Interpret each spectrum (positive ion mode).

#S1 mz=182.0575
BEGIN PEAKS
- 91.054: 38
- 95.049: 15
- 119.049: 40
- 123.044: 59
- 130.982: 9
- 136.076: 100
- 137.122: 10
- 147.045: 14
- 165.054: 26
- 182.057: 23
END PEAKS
Ion formula C7H13KNO2+; adduct and structure open. Another ion of the same compound would help confirm this. The spectrum may be mixed. RT = 7.7 min CE 50.
Peak assignments: 182.057 C7H13KNO2+ precursor; 95.049 C6H7O+; 91.054 C7H7+

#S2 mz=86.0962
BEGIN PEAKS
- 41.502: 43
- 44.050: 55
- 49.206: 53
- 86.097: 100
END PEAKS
Ion formula C5H12N+; adduct and structure open. This scan alone may not settle the call. RT = 7.7 min CE 50.

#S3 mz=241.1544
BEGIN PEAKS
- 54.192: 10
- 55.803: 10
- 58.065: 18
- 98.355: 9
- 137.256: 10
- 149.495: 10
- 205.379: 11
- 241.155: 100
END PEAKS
Ion formula C12H21N2O3+; adduct and structure open. This scan alone may not settle the call. RT = 7.7 min CE 50.

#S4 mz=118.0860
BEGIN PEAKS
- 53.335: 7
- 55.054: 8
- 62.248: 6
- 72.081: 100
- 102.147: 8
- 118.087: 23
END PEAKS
Ion formula C5H12NO2+; adduct and structure open. Class: Carboxylic acids and derivatives. RT = 7.7 min CE 50.
Peak assignments: 118.087 C5H12NO2+ precursor; 72.081 C4H10N+; 55.054 C4H7+

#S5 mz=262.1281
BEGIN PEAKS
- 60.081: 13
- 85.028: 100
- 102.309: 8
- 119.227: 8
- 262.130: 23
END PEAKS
Ion formula C11H20NO6+; adduct and structure open. RT = 7.7 min CE 50.
Peak assignments: 262.130 C11H20NO6+ precursor; 85.028 C4H5O2+; 60.081 C3H10N+

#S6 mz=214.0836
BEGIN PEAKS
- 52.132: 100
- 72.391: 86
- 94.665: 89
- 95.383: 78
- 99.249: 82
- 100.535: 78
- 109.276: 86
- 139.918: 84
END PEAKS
Ion formula C8H17KNO3+; adduct and structure open. Another ion of the same compound would help confirm this. Much of the strong signal is not assigned to this ion. RT = 7.7 min CE 50.

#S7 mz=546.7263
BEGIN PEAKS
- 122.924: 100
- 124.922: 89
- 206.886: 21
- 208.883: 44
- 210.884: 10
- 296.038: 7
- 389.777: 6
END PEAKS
Reads as inorganic or metal-containing ion. RT = 7.7 min CE 50.

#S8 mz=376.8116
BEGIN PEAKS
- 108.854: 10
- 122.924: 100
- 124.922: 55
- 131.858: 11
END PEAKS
Reads as inorganic or metal-containing ion. The spectrum may be mixed. RT = 7.7 min CE 50.

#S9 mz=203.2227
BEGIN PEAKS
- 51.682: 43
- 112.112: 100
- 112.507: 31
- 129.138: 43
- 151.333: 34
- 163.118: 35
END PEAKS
Ion formula C10H27N4+; adduct and structure open. Much of the strong signal is not assigned to this ion. RT = 7.7 min CE 50.

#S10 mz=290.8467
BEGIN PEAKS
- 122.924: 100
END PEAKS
Reads as inorganic or metal-containing ion. RT = 7.7 min CE 50.

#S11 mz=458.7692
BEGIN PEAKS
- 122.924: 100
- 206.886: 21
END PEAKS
Reads as inorganic or metal-containing ion. RT = 7.8 min CE 50.

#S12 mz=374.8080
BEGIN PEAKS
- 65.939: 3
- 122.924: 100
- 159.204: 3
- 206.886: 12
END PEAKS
Reads as inorganic or metal-containing ion. RT = 7.8 min CE 50.

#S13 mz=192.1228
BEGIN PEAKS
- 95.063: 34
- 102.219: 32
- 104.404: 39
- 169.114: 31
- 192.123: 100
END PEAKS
Ion formula C8H18NO4+; adduct and structure open. This scan alone may not settle the call. Much of the strong signal is not assigned to this ion. RT = 7.8 min CE 50.

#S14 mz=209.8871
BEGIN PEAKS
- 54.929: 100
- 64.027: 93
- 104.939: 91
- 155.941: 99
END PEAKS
Reads as inorganic or metal-containing ion. RT = 7.8 min CE 50.

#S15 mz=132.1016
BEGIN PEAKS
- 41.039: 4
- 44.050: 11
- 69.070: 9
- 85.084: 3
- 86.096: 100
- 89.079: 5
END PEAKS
[M+H]+ of C6H13NO2; probably Leucine, CC(C)CC(N)C(=O)O or a near isomer. Class: Carboxylic acids and derivatives. RT = 7.8 min CE 50.
Ranked candidates for C6H13NO2 [M+H]+: Leucine, CC(C)CC(N)C(=O)O 82%; none of these 18%
Peak assignments: 86.096 C5H12N+; 69.070 C5H9+; 44.050 C2H6N+; 41.039 C3H5+

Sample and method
Organism or sample type: Homo sapiens (uninfected)
Mass spectrometer: Thermo Orbitrap Exploris 240
Run details: health: uninfected; material: red blood cells; time: 12 h; treatment: vehicle (DMSO); chromatography: HILIC; Atlantis Premier BEH Z-HILIC (100 x 2.1mm, 1.7um)
Project: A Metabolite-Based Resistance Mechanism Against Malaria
